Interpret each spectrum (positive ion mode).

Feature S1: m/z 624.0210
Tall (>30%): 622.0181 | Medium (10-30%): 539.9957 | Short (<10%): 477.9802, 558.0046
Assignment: Reads as inorganic or metal-containing ion. Estimated probability 0.80. RT 6.3 min.

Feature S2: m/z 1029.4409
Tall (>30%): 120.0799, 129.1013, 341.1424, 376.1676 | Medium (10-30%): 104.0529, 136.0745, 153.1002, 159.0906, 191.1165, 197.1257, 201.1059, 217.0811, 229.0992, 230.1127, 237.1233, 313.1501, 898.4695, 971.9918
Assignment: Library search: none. Formula: undetermined. Small ions: 159.0906 C10H11N2+. RT 6.3 min.

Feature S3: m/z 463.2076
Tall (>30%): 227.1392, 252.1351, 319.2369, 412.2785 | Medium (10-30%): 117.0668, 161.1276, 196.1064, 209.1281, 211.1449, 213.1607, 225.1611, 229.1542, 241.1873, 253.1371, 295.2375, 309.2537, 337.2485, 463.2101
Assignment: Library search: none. Formula: undetermined. RT 6.4 min.

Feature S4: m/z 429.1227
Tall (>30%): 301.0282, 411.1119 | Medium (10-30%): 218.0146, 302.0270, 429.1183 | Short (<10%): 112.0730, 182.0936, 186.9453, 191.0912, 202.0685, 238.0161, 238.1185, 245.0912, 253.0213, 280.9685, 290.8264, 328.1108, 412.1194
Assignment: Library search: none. Ranked ion formulas (unconfirmed): C20H21N4O5S+ 0.13. Mass differences fit H2O to 411.1119. RT 6.4 min.

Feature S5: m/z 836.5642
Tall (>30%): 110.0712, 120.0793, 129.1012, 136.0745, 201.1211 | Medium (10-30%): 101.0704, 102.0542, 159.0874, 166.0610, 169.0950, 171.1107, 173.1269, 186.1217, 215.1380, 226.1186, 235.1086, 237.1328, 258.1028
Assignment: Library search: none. Formula: undetermined. Small ions: 102.0542 C4H8NO2+, 101.0704 C4H9N2O+. RT 6.5 min.

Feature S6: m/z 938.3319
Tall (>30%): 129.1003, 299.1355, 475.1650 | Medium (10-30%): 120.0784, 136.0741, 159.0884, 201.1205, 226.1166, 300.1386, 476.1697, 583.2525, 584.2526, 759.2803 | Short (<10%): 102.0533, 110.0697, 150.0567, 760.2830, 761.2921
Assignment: Tentatively Bilirubin diglucuronide, C=CC1=C(C)C(=Cc2[nH]c(Cc3[nH]c(C=C4NC(=O)C(C)=C4C=C)c(C)c3CCC(=O)OC3OC(C(=O)O)C(O)C(O)C3O)c(CCC(=O)OC3OC(C(=O)O)C(O)C(O)C3O)c2C)NC1=O or a related isomer (C45H52N4O18, [M+H]+). Class: Tetrapyrroles and derivatives. What was isolated is the M+1 isotope of that ion. Estimated probability 0.51. RT 6.5 min.

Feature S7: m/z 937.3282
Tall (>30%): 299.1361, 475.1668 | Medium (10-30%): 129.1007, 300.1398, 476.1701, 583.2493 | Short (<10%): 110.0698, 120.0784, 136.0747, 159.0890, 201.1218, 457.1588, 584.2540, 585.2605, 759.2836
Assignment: Fragment formulas: 299.1361 C17H19N2O3+, 201.1218 C9H17N2O3+, 136.0747 C8H10NO+, 110.0698 C5H8N3+. Tentatively Bilirubin diglucuronide, C=CC1=C(C)C(=Cc2[nH]c(Cc3[nH]c(C=C4NC(=O)C(C)=C4C=C)c(C)c3CCC(=O)OC3OC(C(=O)O)C(O)C(O)C3O)c(CCC(=O)OC3OC(C(=O)O)C(O)C(O)C3O)c2C)NC1=O or a related isomer (C45H52N4O18, [M+H]+). Class: Tetrapyrroles and derivatives. Estimated probability 0.52. RT 6.5 min.
Ranked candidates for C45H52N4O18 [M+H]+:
- Bilirubin diglucuronide, C=CC1=C(C)C(=Cc2[nH]c(Cc3[nH]c(C=C4NC(=O)C(C)=C4C=C)c(C)c3CCC(=O)OC3OC(C(=O)O)C(O)C(O)C3O)c(CCC(=O)OC3OC(C(=O)O)C(O)C(O)C3O)c2C)NC1=O (0.15)
- C=CC1=C(C)C(OC(=O)C2OC(O)C(O)C(O)C2O)=NC1=Cc1[nH]c(Cc2[nH]c(C=C3N=C(OC(=O)C4OC(O)C(O)C(O)C4O)C(C=C)=C3C)c(C)c2CCC(=O)O)c(CCC(=O)O)c1C (0.04)
- something else (0.81)

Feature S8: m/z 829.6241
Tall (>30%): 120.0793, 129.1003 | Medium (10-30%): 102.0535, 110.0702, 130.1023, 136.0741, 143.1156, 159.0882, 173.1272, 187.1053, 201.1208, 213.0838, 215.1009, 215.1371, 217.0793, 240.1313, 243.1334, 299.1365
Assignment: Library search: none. Formula: undetermined. Small ions: 102.0535 C4H8NO2+. RT 6.5 min.

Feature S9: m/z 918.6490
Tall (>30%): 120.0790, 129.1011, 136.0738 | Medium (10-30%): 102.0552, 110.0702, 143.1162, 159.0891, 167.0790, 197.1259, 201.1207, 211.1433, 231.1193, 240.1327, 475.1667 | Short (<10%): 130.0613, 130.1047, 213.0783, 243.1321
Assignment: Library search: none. Formula: undetermined. Small ions: 102.0552 C4H8NO2+. RT 6.5 min.

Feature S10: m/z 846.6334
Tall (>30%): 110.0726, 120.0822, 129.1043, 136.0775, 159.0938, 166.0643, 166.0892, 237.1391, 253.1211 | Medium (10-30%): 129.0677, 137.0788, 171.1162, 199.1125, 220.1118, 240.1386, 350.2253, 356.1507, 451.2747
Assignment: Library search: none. Formula: undetermined. Small ions: 171.1162 C13H15+. RT 6.6 min.

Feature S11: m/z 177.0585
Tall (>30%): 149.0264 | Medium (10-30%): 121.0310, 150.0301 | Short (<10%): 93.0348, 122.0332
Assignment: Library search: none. Ranked ion formulas (unconfirmed): C7H13O3S+ 0.25. Mass differences fit C2H4 to 149.0264. RT 6.7 min.

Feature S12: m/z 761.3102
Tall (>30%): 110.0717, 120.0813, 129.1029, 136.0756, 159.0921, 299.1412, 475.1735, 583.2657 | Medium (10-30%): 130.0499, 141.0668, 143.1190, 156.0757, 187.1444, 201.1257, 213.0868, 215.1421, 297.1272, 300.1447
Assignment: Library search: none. Formula: undetermined. Small ions: 136.0756 C8H10NO+, 130.0499 C5H8NO3+. RT 6.9 min.

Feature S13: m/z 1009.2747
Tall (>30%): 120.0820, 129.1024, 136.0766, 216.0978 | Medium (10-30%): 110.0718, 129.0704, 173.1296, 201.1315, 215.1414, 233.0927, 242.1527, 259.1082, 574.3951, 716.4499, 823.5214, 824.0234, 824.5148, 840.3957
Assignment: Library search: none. Formula: undetermined. Small ions: 129.0704 C10H9+. RT 6.9 min.

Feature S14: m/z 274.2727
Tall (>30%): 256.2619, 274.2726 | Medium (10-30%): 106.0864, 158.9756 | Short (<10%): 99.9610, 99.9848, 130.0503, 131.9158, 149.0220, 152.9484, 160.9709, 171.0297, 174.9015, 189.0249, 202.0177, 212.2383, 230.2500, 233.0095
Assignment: Best ion formula, uncertain: C16H36NO2+. RT 6.9 min.

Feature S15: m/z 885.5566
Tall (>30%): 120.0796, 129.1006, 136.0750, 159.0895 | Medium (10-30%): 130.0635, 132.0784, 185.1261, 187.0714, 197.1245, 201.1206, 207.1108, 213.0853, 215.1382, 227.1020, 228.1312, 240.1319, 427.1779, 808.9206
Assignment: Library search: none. Formula: undetermined. RT 7.0 min.

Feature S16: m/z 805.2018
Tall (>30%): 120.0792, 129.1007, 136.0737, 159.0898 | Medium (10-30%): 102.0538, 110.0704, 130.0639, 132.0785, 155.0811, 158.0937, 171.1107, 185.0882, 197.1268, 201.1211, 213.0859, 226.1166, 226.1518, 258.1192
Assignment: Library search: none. Formula: undetermined. Small ions: 130.0639 C9H8N+, 102.0538 C4H8NO2+. RT 7.0 min.

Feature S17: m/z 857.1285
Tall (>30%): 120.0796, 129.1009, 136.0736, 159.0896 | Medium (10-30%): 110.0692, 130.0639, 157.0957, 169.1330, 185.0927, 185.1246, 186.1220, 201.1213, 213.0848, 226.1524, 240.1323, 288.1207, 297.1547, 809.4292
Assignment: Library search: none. Formula: undetermined. Small ions: 130.0639 C9H8N+. RT 7.0 min.

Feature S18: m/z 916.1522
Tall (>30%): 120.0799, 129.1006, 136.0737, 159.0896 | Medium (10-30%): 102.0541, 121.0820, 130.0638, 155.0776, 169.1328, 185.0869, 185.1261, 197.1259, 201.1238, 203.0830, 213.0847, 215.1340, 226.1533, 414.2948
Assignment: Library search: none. Formula: undetermined. Small ions: 102.0541 C4H8NO2+. RT 7.0 min.

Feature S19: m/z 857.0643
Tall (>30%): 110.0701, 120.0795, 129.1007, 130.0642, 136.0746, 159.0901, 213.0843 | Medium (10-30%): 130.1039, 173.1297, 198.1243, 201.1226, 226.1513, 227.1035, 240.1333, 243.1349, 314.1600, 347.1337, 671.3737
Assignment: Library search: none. Formula: undetermined. Small ions: 130.0642 C9H8N+, 110.0701 C5H8N3+. RT 7.1 min.

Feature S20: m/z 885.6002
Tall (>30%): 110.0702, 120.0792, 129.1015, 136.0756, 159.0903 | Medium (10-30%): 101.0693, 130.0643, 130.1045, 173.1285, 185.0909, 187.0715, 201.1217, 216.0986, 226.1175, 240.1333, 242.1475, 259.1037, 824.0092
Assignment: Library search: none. Formula: undetermined. Small ions: 159.0903 C10H11N2+, 136.0756 C8H10NO+, 130.0643 C9H8N+, 110.0702 C5H8N3+, 101.0693 C4H9N2O+. RT 7.1 min.

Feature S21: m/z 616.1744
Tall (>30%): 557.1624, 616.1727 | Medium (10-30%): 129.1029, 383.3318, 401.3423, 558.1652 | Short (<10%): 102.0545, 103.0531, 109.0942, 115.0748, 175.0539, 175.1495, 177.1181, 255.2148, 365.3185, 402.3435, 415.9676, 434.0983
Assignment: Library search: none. Formula: undetermined. Small ions: 103.0531 C8H7+, 102.0545 C4H8NO2+. RT 7.1 min.

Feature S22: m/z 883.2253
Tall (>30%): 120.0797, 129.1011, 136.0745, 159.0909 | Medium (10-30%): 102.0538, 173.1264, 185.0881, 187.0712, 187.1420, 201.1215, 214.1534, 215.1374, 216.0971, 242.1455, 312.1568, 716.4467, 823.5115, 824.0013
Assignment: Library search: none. Formula: undetermined. Small ions: 102.0538 C4H8NO2+. RT 7.2 min.

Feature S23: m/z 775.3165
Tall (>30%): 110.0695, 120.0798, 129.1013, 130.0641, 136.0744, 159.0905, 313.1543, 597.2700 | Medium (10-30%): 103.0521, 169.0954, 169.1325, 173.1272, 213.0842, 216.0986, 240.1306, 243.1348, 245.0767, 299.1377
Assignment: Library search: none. Formula: undetermined. Small ions: 159.0905 C10H11N2+, 130.0641 C9H8N+. RT 7.2 min.

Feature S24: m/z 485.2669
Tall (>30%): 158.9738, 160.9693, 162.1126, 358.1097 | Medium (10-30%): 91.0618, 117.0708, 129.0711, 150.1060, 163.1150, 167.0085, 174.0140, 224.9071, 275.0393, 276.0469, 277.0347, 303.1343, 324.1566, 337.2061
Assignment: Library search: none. Formula: undetermined. RT 7.2 min.

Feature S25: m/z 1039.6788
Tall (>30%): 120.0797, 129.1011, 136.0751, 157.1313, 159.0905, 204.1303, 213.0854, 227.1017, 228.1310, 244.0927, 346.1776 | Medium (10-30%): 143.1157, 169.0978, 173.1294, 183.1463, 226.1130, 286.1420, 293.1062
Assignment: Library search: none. Formula: undetermined. Small ions: 159.0905 C10H11N2+. RT 7.2 min.

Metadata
Sample origin: Homo sapiens
Mass spectrometer: maXis
Preparation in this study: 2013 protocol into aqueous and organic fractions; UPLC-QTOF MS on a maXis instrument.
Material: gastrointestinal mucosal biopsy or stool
Method: aqueous extract, maXis
Data set: Human dataset
